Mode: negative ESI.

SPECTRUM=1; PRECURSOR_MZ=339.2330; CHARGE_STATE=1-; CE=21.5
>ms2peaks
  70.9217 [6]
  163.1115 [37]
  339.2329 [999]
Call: Ion formula C23H31O2-; adduct and structure open. A better scan would help confirm this. Retention 31.3 min.

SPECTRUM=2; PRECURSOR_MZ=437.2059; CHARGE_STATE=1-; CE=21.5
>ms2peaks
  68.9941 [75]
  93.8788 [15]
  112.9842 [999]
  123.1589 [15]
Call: Tentative composition C23H30N2NaO5-. This ion alone may not settle the call. Retention 31.4 min.

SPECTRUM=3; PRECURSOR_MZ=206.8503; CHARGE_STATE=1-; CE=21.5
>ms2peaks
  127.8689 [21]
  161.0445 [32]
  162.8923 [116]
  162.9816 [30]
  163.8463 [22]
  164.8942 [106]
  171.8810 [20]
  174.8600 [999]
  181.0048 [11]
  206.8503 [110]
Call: Reads as inorganic or metal-containing ion. The spectrum may be mixed. Retention 31.4 min.

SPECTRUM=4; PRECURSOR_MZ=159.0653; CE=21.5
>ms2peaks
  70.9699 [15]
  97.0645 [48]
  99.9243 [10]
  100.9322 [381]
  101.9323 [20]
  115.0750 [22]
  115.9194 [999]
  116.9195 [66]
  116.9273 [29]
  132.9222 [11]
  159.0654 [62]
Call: Reads as inorganic or metal-containing ion. The spectrum may be mixed. Retention 31.3 min.

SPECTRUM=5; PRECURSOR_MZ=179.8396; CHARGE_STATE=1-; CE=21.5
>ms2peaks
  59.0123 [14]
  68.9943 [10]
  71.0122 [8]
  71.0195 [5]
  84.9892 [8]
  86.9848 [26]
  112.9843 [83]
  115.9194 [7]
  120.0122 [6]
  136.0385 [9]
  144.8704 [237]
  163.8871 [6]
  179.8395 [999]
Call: Reads as inorganic or metal-containing ion. Retention 31.3 min.

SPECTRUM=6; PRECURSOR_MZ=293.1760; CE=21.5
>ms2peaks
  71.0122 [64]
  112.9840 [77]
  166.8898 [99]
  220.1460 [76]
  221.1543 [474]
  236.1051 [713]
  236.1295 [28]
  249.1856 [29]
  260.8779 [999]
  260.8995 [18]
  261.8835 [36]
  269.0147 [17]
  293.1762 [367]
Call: Ion C17H25O4-, likely [M-H]- of C17H26O4; structure open. A better scan would help confirm this. The spectrum may be mixed. Retention 31.3 min.

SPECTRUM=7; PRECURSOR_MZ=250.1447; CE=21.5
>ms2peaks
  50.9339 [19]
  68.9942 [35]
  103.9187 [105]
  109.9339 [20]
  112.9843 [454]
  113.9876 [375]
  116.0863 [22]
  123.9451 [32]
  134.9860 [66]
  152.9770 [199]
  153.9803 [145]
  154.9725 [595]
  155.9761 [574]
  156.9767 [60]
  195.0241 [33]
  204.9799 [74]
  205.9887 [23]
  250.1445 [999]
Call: Reads as inorganic or metal-containing ion. The spectrum may be mixed. Retention 31.3 min.

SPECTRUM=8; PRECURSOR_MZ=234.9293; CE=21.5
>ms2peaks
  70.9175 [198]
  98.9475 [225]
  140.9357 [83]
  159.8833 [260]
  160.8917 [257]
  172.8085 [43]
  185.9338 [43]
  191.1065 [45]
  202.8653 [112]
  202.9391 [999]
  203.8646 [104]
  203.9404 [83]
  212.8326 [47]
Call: Reads as inorganic or metal-containing ion. Retention 31.4 min.

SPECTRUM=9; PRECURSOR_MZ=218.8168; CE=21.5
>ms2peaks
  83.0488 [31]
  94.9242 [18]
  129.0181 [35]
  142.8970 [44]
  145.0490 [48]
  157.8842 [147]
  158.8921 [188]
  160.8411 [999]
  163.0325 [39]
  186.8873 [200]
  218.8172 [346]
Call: Reads as inorganic or metal-containing ion. The spectrum may be mixed. Retention 31.4 min.

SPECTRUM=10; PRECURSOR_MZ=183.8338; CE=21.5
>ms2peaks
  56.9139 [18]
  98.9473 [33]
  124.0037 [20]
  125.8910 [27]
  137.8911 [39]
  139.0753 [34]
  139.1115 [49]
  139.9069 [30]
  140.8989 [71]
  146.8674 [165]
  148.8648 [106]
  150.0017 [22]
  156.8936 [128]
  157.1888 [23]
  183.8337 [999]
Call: Reads as inorganic or metal-containing ion. Retention 31.4 min.

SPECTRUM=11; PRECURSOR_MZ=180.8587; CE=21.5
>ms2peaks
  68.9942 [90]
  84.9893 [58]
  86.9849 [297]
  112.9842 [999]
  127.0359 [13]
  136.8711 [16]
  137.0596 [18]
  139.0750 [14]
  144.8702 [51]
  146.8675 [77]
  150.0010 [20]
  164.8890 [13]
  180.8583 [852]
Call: Reads as inorganic or metal-containing ion. The spectrum may be mixed. Retention 31.3 min.

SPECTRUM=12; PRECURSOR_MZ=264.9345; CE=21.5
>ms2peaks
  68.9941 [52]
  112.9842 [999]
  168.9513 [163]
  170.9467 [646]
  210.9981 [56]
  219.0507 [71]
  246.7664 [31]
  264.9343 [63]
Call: Reads as inorganic or metal-containing ion. Retention 31.3 min.

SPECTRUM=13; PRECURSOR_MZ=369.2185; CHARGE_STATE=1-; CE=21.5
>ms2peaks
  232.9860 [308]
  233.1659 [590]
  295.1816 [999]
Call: Tentative composition C22H29N2O3-. This ion alone may not settle the call. Retention 31.3 min.

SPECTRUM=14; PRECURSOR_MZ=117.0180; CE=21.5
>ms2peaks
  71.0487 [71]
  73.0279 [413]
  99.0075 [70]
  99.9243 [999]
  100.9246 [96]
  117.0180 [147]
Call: Reads as inorganic or metal-containing ion. The spectrum may be mixed. Retention 31.3 min.

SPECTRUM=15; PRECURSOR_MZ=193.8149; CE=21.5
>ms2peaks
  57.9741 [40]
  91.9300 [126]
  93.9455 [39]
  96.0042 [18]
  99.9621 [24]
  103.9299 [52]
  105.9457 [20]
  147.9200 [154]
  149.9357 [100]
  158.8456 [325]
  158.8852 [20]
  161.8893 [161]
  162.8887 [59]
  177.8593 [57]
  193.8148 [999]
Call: Reads as inorganic or metal-containing ion. The spectrum may be mixed. Retention 31.3 min.

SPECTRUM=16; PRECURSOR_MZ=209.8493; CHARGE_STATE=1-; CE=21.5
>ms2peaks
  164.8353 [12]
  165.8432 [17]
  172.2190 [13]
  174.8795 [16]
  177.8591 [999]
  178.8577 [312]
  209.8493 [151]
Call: Reads as inorganic or metal-containing ion. Retention 31.4 min.

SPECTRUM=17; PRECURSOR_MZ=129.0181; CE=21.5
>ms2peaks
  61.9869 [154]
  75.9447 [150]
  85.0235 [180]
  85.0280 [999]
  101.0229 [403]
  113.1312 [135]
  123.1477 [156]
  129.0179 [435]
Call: Losses from the precursor: CO to 101.0229, CO2 to 85.0280. Formula: undetermined. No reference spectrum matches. The spectrum may be mixed. Retention 31.3 min.

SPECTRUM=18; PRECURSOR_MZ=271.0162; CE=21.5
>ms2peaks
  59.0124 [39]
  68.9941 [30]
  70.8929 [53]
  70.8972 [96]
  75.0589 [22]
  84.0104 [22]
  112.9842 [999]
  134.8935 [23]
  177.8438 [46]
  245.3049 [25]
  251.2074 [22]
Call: Reads as inorganic or metal-containing ion. Retention 31.4 min.

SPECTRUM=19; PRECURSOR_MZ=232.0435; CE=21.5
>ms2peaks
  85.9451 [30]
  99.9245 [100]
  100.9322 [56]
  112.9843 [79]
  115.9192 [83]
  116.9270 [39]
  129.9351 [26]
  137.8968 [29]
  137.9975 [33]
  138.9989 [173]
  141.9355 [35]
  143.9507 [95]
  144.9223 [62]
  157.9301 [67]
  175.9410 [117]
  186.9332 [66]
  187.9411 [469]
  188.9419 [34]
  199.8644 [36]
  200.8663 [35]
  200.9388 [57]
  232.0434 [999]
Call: Reads as inorganic or metal-containing ion. The spectrum may be mixed. Retention 31.3 min.

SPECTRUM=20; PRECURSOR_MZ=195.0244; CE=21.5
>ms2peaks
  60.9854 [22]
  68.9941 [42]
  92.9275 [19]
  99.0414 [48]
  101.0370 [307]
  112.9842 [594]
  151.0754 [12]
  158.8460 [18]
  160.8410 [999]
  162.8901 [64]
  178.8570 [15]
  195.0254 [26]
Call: Reads as inorganic or metal-containing ion. Retention 31.4 min.

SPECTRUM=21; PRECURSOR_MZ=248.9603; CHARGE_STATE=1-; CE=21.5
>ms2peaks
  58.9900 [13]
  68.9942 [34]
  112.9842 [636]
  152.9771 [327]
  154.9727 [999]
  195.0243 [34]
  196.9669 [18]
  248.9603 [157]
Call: Reads as inorganic or metal-containing ion. Retention 31.3 min.

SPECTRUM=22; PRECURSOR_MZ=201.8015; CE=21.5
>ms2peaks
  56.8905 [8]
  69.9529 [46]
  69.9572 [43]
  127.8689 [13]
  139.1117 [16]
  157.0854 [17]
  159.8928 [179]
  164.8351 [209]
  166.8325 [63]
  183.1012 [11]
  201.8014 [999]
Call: Reads as inorganic or metal-containing ion. Retention 31.3 min.

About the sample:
Organism or sample type: Solanum lycopersicum
MS platform: Thermo Q Exactive Plus Orbitrap
Study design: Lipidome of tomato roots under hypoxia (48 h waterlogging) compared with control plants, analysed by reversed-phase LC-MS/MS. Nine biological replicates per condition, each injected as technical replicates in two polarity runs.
Treatment: control (no waterlogging)
Material: roots
Extract: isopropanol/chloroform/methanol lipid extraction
Method: C30 reversed phase, negative mode
Strain: Moneymaker
Project: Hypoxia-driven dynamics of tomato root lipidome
